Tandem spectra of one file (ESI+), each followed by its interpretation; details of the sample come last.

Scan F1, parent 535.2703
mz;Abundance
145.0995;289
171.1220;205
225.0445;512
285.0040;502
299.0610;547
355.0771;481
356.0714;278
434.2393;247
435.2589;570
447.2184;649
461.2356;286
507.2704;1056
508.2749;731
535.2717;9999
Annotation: Reads as siloxane background ion. A better scan would help confirm this. Estimated probability 0.93. Retention 537 s.

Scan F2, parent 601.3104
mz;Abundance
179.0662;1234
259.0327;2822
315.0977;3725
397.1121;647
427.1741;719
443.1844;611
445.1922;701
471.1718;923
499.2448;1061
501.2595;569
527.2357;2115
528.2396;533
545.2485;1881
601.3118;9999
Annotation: Likely formula C28H51O10P ([M+Na]+, ion C28H51NaO10P+). Estimated probability 0.82. Retention 522 s.
Fragment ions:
  m/z 259.0327 C8H13NaO6P+
  m/z 427.1741 C17H32O10P+ (loss of C11H19Na)
  m/z 527.2357 C24H41NaO9P+ (loss of C4H10O)
  m/z 545.2485 C24H43NaO10P+ (loss of C4H8)
  m/z 601.3118 C28H51NaO10P+ (precursor)

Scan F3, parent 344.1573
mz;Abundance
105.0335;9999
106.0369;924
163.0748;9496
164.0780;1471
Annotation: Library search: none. No formula scored well. Retention 435 s.

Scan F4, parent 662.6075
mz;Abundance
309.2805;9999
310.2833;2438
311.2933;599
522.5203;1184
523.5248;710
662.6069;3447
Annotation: [M]+ of C42H80NO4; a weak lead is dimethyl-bis[2-[(Z)-octadec-9-enoyl]oxyethyl]azanium, CCCCCCCCC=CCCCCCCCC(=O)OCC[N+](C)(C)CCOC(=O)CCCCCCCC=CCCCCCCCC or something close to it. Estimated probability 0.67. Retention 588 s.
Fragment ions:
  m/z 309.2805 C20H37O2+
  m/z 311.2933 C20H39O2+
  m/z 662.6069 C42H80NO4+ (precursor)
Structure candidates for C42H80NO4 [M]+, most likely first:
  dimethyl-bis[2-[(Z)-octadec-9-enoyl]oxyethyl]azanium, CCCCCCCCC=CCCCCCCCC(=O)OCC[N+](C)(C)CCOC(=O)CCCCCCCC=CCCCCCCCC, p=0.67
  none of these, p=0.33

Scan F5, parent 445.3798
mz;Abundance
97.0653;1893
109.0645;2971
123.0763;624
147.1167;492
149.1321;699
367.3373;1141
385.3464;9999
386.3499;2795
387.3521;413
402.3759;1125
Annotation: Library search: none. Candidate ion formulas, none certain: C28H49N2O2+ (66% of fragment height). The first would be C28H48N2O2 as [M+H]+. If C28H49N2O2+: main product ions: 402.3759 C27H48NO+, 385.3464 C27H45O+, 367.3373 C27H43+, 149.1321 C11H17+, 147.1167 C11H15+, 109.0645 C7H9O+, 97.0653 C6H9O+. Retention 645 s.

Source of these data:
Sample origin: Homo sapiens
MS platform: maXis
Study design: Untargeted LC-MS/MS metabolomics of human fecal samples extracted with methanol.
Preparation in this study: Standard methanol extraction of feces; C18 reversed-phase UHPLC; Bruker maXis Impact Q-TOF, positive mode LC-MS/MS.
Method: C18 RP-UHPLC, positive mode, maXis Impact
Material: feces
Extract: methanol
Study: DDW fecal samples
Accession: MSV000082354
